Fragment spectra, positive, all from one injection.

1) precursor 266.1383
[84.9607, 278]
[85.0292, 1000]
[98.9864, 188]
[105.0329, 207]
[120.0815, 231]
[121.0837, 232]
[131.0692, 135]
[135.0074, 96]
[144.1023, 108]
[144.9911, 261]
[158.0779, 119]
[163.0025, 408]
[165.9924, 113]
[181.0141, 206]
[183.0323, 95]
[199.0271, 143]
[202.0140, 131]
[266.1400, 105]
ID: Tentative composition C14H20NO4+. Much of the strong signal is not assigned to this ion. tR 141 s.

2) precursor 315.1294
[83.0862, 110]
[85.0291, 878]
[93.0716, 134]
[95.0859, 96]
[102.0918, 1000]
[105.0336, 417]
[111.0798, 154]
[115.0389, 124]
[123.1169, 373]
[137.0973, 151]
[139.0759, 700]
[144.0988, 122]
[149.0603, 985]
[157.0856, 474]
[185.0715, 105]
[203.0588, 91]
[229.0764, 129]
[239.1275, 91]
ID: Small ions: 115.0389 C5H7O3+, 102.0918 C5H12NO+, 95.0859 C7H11+, 85.0291 C4H5O2+, 83.0862 C6H11+. Ranked ion formulas (unconfirmed): C12H19N4O6+ 0.31. tR 147 s.

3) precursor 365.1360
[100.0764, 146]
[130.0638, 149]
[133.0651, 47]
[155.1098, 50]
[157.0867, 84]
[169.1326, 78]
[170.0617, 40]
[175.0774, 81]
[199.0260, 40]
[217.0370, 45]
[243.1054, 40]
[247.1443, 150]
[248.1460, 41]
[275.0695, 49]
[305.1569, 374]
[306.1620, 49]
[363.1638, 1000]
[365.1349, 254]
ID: The ion is C20H22NaO5+. This ion alone may not settle the call. Much of the strong signal is not assigned to this ion. tR 151 s.

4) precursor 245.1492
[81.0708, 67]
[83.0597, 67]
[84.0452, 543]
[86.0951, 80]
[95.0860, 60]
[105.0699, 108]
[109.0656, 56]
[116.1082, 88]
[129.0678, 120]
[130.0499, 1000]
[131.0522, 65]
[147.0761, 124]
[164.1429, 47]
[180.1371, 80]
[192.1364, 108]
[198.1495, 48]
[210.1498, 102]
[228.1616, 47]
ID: [M+H]+ of C11H20N2O4, probably hexanoylglutamine, CCCCCC(=O)NC(CCC(N)=O)C(=O)O. Likely class: Carboxylic acids and derivatives. (p = 0.73). tR 155 s.
Possible structures for C11H20N2O4 [M+H]+ (probability): hexanoylglutamine, CCCCCC(=O)NC(CCC(N)=O)C(=O)O: 0.73; other: 0.27
Peak formulas, by exact mass: 81.0708 = C6H9+ (C5H12N2O4 lost); 83.0597 = C4H7N2+ (C7H14O4 lost); 84.0452 = C4H6NO+ (C7H15NO3 lost); 95.0860 = C7H11+ (C4H10N2O4 lost); 105.0699 = C8H9+ (C3H12N2O4 lost); 109.0656 = C7H9O+ (C4H12N2O3 lost); 130.0499 = C5H8NO3+ (*C(CCC(N)=O)C(=O)O); 147.0761 = C5H11N2O3+ (*NC(CCC(N)=O)C(=O)O)

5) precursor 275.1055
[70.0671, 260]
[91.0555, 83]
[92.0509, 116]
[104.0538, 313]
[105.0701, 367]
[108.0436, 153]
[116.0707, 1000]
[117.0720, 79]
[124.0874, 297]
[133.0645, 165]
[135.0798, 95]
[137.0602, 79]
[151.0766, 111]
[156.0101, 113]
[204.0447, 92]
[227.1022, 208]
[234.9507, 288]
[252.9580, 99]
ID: C11H19N2O4S+; most likely C11H18N2O4S as [M+H]+. No structure assigned. (p = 0.80). tR 157 s.
Possible structures for C11H18N2O4S [M+H]+ (probability): CSCCC(NC=O)C(=O)N1CCCC1C(=O)O (in silico): 0.21; other: 0.79
Peak formulas, by exact mass: 104.0538 = C4H10NS+ (C7H9NO4 lost); 105.0701 = C8H9+ (C3H10N2O4S lost); 108.0436 = C6H6NO+ (C5H13NO3S lost); 116.0707 = C5H10NO2+ (C6H9NO2S lost); 133.0645 = C9H9O+ (C2H10N2O3S lost); 135.0798 = C9H11O+ (C2H8N2O3S lost); 137.0602 = C8H9O2+ (C3H10N2O2S lost); 227.1022 = C10H15N2O4+ (CH4S lost)

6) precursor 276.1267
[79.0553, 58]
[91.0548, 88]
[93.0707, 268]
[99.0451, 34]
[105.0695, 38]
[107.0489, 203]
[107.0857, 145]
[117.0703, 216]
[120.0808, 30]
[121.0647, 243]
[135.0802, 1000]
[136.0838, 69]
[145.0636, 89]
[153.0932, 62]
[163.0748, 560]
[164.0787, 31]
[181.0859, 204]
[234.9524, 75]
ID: Tentative composition C12H22NO4S+. (p = 0.66). tR 166 s.
Peak formulas, by exact mass: 91.0548 = C7H7+ (C5H15NO4S lost); 93.0707 = C7H9+ (C5H13NO4S lost); 107.0489 = C7H7O+ (C5H15NO3S lost); 107.0857 = C8H11+ (C4H11NO4S lost); 117.0703 = C9H9+ (C3H13NO4S lost); 121.0647 = C8H9O+ (C4H13NO3S lost); 135.0802 = C9H11O+ (C3H11NO3S lost); 163.0748 = C10H11O2+ (C2H11NO2S lost); 181.0859 = C10H13O3+ (C2H9NOS lost)

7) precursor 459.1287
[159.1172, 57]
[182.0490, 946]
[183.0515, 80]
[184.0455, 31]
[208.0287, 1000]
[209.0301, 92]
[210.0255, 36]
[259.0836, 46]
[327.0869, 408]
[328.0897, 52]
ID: [M+H]+ of C16H22N6O8S, probably CSc1nc(NC(=O)NC(C(=O)O)C(C)O)c2ncn(C3OC(CO)C(O)C3O)c2n1. Likely class: Purine nucleosides. (p = 0.73). tR 168 s.
Possible structures for C16H22N6O8S [M+H]+ (probability): CSc1nc(NC(=O)NC(C(=O)O)C(C)O)c2ncn(C3OC(CO)C(O)C3O)c2n1: 0.73; other: 0.27
Peak formulas, by exact mass: 159.1172 = C12H15+; 208.0287 = C7H6N5OS+; 327.0869 = C11H15N6O4S+ (*n1cnc2c(NC(=O)NC(C(=O)O)C(C)O)nc(SC)nc21)

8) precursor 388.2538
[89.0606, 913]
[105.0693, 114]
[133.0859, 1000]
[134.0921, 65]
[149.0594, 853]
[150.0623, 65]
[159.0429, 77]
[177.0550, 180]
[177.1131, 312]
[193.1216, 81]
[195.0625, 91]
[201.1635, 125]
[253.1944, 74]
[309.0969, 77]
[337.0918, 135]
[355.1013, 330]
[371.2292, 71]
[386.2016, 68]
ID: [M+NH4]+ of C16H34O9, probably Octaethylene glycol, OCCOCCOCCOCCOCCOCCOCCOCCO. (p = 0.83). tR 169 s.
Possible structures for C16H34O9 [M+NH4]+ (probability): Octaethylene glycol, OCCOCCOCCOCCOCCOCCOCCOCCO: 0.83; other: 0.17
Peak formulas, by exact mass: 89.0606 = C4H9O2+ (*CCOCCO); 105.0693 = C8H9+; 133.0859 = C6H13O3+ (*CCOCCOCCO); 149.0594 = C9H9O2+; 177.0550 = C10H9O3+; 177.1131 = C8H17O4+ (*CCOCCOCCOCCO); 193.1216 = C12H17O2+ (C4H21NO7 lost); 201.1635 = C15H21+ (CH17NO9 lost); 371.2292 = C16H35O9+ (NH3 lost)

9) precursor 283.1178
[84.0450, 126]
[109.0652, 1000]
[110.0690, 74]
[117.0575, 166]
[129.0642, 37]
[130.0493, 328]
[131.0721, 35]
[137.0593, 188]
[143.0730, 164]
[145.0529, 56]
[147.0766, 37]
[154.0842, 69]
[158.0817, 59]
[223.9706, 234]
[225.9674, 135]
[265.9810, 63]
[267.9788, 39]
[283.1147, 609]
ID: Mass differences fit C6H10O4 to 137.0593. Small ions: 158.0817 C7H12NO3+, 130.0493 C5H8NO3+, 109.0652 C7H9O+, 84.0450 C4H6NO+. tR 176 s.

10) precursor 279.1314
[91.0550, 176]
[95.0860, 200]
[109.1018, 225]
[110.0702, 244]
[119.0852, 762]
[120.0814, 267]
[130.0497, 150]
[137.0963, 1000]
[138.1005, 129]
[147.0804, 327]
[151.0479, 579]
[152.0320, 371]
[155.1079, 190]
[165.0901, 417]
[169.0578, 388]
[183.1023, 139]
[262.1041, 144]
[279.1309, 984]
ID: C12H20N2NaO4+; most likely C12H20N2O4 as [M+Na]+. No structure assigned. Likely class: Carboxylic acids and derivatives. A better scan would help confirm this. (p = 0.91). tR 179 s.
Possible structures for C12H20N2O4 [M+Na]+ (probability): C=CCCCCC(=O)NC(CCC(N)=O)C(=O)O (in silico): 0.10; N(2)-[(2E)-3-methylhex-2-enoyl]-glutamine, CCCC(C)=CC(=O)NC(CCC(N)=O)C(=O)O: 0.09; other: 0.81
Peak formulas, by exact mass: 91.0550 = C7H7+ (C5H13N2NaO4 lost); 95.0860 = C7H11+ (C5H9N2NaO4 lost); 109.1018 = C8H13+ (C4H7N2NaO4 lost); 119.0852 = C9H11+ (C3H9N2NaO4 lost); 120.0814 = C8H10N+ (C4H10NNaO4 lost); 130.0497 = C5H8NO3+ (C7H12NNaO lost); 137.0963 = C9H13O+ (C3H7N2NaO3 lost); 147.0804 = C10H11O+ (C2H9N2NaO3 lost); 151.0479 = C5H8N2NaO2+ (C7H12O2 lost); 152.0320 = C5H7NNaO3+ (C7H13NO lost); 165.0901 = C10H13O2+ (C2H7N2NaO2 lost); 169.0578 = C5H10N2NaO3+ (C7H10O lost); 183.1023 = C10H15O3+ (C2H5N2NaO lost); 262.1041 = C12H17NNaO4+ (NH3 lost); 279.1309 = C12H20N2NaO4+ precursor

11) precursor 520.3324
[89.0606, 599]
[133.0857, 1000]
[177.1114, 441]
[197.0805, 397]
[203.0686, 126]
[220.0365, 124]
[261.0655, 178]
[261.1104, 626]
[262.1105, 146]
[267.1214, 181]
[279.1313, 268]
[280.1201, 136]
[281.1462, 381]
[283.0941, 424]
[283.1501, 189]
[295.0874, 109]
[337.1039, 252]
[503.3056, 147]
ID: The ion is C22H50NO12+. A better scan would help confirm this. (p = 0.97). tR 193 s.
Peak formulas, by exact mass: 89.0606 = C4H9O2+; 133.0857 = C6H13O3+; 177.1114 = C8H17O4+; 197.0805 = C10H13O4+; 267.1214 = C14H19O5+; 503.3056 = C22H47O12+ (NH3 lost)

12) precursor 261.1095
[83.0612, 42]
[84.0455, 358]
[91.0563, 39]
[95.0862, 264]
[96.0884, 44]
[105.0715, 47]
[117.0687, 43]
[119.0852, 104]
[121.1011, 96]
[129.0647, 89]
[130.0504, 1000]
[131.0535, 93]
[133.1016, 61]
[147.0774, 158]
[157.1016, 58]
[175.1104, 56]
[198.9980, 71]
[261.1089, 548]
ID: The ion is C13H18NaO4+. This ion alone may not settle the call. Much of the strong signal is not assigned to this ion. tR 195 s.

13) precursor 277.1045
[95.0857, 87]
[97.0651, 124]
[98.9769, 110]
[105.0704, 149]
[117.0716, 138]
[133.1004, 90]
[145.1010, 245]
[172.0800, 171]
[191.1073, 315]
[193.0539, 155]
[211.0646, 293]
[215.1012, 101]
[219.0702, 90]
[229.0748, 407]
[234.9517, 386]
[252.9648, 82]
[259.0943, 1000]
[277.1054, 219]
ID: Tentative composition C13H18NaO5+. (p = 0.80). tR 199 s.
Peak formulas, by exact mass: 95.0857 = C7H11+ (C6H7NaO5 lost); 97.0651 = C6H9O+ (C7H9NaO4 lost); 105.0704 = C8H9+ (C5H9NaO5 lost); 133.1004 = C10H13+ (C3H5NaO5 lost); 145.1010 = C11H13+ (C2H5NaO5 lost); 191.1073 = C12H15O2+ (CH3NaO3 lost); 259.0943 = C13H16NaO4+ (H2O lost); 277.1054 = C13H18NaO5+ precursor

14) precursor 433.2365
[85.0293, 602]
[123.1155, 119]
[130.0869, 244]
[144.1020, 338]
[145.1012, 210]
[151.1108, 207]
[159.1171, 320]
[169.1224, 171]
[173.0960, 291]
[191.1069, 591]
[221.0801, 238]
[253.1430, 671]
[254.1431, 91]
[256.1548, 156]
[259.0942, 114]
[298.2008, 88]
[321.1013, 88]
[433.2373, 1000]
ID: Tentative composition C20H37N2O6S+. (p = 0.74). tR 201 s.
Peak formulas, by exact mass: 85.0293 = C4H5O2+; 130.0869 = C6H12NO2+; 144.1020 = C7H14NO2+; 145.1012 = C11H13+; 159.1171 = C12H15+; 169.1224 = C10H17O2+; 173.0960 = C12H13O+; 191.1069 = C12H15O2+; 221.0801 = C12H13O4+; 253.1430 = C14H21O4+ (C6H16N2O2S lost); 254.1431 = C10H24NO4S+ (C10H13NO2 lost); 256.1548 = C13H22NO4+ (C7H15NO2S lost); 298.2008 = C16H28NO4+ (C4H9NO2S lost); 433.2373 = C20H37N2O6S+ precursor

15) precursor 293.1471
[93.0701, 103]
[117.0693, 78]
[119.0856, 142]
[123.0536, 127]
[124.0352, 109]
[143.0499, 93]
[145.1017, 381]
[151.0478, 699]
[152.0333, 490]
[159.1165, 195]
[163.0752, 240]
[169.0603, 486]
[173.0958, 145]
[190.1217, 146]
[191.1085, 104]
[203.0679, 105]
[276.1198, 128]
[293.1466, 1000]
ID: C13H22N2NaO4+; most likely C13H22N2O4 as [M+Na]+. No structure assigned. (p = 0.80). tR 208 s.
Peak formulas, by exact mass: 93.0701 = C7H9+; 117.0693 = C9H9+ (C4H13N2NaO4 lost); 119.0856 = C9H11+ (C4H11N2NaO4 lost); 123.0536 = C4H8N2NaO+ (C9H14O3 lost); 143.0499 = C10H7O+ (C3H15N2NaO3 lost); 145.1017 = C11H13+ (C2H9N2NaO4 lost); 151.0478 = C5H8N2NaO2+ (C8H14O2 lost); 159.1165 = C12H15+ (CH7N2NaO4 lost); 163.0752 = C10H11O2+ (C3H11N2NaO2 lost); 169.0603 = C7H9N2O3+ (C6H13NaO lost); 173.0958 = C12H13O+ (CH9N2NaO3 lost); 190.1217 = C12H16NO+ (CH6NNaO3 lost); 203.0679 = C10H12NaO3+ (C3H10N2O lost); 276.1198 = C13H19NNaO4+ (NH3 lost); 293.1466 = C13H22N2NaO4+ precursor

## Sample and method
Species: Homo sapiens
Instrument: impact
Clinical group: non-type 1 diabetes
Method: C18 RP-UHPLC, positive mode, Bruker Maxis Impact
Material: Urine
Dataset: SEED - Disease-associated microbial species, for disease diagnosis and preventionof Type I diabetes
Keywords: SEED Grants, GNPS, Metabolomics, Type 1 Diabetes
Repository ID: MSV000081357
